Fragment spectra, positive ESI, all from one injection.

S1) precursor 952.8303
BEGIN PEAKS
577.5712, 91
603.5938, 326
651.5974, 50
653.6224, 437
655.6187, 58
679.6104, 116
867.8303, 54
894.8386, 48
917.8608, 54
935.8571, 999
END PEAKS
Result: Composition C61H110NO6+; not identified further. A better scan would help confirm this. Some main peaks are unassigned, so the spectrum may be mixed. Retention 27.9 min.

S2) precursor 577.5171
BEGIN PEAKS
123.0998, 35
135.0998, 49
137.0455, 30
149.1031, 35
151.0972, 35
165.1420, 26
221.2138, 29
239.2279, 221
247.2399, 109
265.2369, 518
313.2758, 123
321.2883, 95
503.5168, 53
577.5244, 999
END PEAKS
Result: Mass differences fit C2H2O3 to 503.5168. Fragments with one fitting formula: 137.0455 C5H5N4O+. Formula: undetermined. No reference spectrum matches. Retention 28.1 min.

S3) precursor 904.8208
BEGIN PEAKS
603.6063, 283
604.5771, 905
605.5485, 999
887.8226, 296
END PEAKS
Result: Best ion formula, uncertain: C57H108NO6+. Retention 28.1 min.

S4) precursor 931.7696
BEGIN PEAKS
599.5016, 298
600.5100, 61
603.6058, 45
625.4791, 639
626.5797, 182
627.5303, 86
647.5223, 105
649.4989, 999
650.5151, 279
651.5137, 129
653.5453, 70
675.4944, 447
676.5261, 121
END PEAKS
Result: Composition C59H104NaO6+; not identified further. A better scan would help confirm this. Retention 28.0 min.

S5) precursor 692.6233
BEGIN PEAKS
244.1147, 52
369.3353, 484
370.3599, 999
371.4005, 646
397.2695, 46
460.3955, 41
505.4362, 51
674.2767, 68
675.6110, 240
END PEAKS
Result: Best ion formula, uncertain: C47H80NO2+. The selected precursor is its M+2 isotope peak. Retention 28.2 min.

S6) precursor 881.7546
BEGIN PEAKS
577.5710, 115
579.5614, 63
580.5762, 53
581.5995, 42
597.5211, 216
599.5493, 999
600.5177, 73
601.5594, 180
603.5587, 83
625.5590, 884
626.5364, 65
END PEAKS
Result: Composition C55H102NaO6+; not identified further. A better scan would help confirm this. Retention 28.2 min.

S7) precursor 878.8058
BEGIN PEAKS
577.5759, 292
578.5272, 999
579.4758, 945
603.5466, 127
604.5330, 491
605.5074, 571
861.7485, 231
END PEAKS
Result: Best ion formula, uncertain: C55H106NO6+. The selected precursor is its M+2 isotope peak. Retention 28.1 min.

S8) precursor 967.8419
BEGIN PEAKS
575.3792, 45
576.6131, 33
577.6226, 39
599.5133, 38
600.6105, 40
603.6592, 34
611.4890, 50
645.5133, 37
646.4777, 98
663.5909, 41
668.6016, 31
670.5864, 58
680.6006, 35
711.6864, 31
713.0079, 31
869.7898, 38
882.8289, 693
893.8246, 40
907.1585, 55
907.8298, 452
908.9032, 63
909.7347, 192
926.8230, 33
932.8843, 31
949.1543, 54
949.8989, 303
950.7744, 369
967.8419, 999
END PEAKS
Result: Best ion formula, uncertain: C61H111N2O6+. Another ion of the same compound would help confirm this. Retention 28.0 min.

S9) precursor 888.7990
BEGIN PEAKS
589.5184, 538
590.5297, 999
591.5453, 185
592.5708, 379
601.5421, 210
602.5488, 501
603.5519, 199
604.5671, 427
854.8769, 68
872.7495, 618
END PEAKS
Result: Composition C56H106NO6+; not identified further. Retention 27.9 min.

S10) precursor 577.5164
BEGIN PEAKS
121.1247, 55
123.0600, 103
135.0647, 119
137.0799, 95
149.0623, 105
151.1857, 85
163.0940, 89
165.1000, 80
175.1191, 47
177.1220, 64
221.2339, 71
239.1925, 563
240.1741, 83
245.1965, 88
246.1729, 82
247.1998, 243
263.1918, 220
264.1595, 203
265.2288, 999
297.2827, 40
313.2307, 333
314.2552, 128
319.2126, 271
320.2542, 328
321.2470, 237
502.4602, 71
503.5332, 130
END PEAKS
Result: Composition C37H69O4+; not identified further. A better scan would help confirm this. Retention 27.8 min.

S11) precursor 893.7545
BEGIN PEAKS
589.4988, 98
591.5565, 77
597.5093, 74 = C36H69O6+
601.6039, 70
609.5037, 47 = C35H70NaO6+
611.5280, 999
612.5207, 164
613.5206, 710 = C40H69O4+
614.5130, 120
623.5364, 871 = C40H72NaO3+
624.5017, 161
625.5266, 185
637.5424, 114 = C39H73O6+
END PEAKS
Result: Composition C56H102NaO6+; not identified further. A better scan would help confirm this. Retention 28.0 min.

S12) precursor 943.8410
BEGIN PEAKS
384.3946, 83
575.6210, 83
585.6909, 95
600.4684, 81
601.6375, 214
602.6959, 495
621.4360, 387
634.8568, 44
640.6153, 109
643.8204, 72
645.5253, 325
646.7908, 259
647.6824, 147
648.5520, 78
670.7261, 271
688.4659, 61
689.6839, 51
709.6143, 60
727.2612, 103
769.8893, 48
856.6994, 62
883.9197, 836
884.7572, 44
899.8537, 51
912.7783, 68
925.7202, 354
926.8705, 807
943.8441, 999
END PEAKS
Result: Best ion formula, uncertain: C59H111N2O6+. Another ion of the same compound would help confirm this. Retention 28.3 min.

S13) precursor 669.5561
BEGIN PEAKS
147.1169, 54 = C11H15+
161.1325, 55 = C12H17+
301.2139, 999 = C18H30NaO2+
369.3518, 140 = C27H45+
669.5582, 792 = precursor
END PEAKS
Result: Tentatively the lipid CE 18:3 (C45H74O2, [M+Na]+). Retention 28.0 min.

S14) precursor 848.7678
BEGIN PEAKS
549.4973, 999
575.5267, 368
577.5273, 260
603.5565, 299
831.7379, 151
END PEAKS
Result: Composition C53H102NO6+; not identified further. Retention 27.6 min.

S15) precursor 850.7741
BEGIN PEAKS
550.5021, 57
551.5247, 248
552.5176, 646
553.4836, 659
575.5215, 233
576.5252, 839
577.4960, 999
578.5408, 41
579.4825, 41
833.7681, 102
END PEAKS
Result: Best ion formula, uncertain: C53H102NO6+. The selected precursor is its M+2 isotope peak. Retention 27.8 min.

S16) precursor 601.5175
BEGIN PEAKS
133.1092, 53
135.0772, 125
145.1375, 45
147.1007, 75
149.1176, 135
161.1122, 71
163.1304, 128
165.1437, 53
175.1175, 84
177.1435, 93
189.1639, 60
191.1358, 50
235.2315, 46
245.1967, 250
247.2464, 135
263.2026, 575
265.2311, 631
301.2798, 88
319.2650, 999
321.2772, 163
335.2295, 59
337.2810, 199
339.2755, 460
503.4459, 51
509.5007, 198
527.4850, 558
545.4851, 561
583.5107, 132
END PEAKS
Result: Best ion formula, uncertain: C39H69O4+. A better scan would help confirm this. Retention 27.7 min.

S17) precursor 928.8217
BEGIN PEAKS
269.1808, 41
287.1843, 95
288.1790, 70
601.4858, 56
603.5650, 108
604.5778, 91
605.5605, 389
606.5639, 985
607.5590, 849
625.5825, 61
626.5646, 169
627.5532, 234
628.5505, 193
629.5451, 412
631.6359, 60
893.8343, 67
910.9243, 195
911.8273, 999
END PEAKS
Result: Composition C59H108NO6+; not identified further. The selected precursor is its M+2 isotope peak. Retention 28.1 min.

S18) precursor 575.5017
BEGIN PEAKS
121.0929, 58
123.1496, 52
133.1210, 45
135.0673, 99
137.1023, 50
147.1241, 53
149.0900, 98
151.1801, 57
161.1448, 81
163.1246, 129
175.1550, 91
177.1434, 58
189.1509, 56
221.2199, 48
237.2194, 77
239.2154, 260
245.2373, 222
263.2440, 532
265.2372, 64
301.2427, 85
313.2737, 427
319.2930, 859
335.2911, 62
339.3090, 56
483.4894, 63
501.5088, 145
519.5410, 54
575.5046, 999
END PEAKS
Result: Composition C37H67O4+; not identified further. A better scan would help confirm this. Some main peaks are unassigned, so the spectrum may be mixed. Retention 27.7 min.

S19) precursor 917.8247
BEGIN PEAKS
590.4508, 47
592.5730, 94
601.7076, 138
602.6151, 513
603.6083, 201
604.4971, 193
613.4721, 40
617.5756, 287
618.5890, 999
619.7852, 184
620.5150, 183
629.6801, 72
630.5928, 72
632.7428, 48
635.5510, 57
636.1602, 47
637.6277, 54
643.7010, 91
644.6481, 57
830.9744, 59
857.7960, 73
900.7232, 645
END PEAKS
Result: Best ion formula, uncertain: C57H109N2O6+. Another ion of the same compound would help confirm this. Retention 28.3 min.

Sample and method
Organism: Homo sapiens
MS platform: LTQ Velos ETD
Sample: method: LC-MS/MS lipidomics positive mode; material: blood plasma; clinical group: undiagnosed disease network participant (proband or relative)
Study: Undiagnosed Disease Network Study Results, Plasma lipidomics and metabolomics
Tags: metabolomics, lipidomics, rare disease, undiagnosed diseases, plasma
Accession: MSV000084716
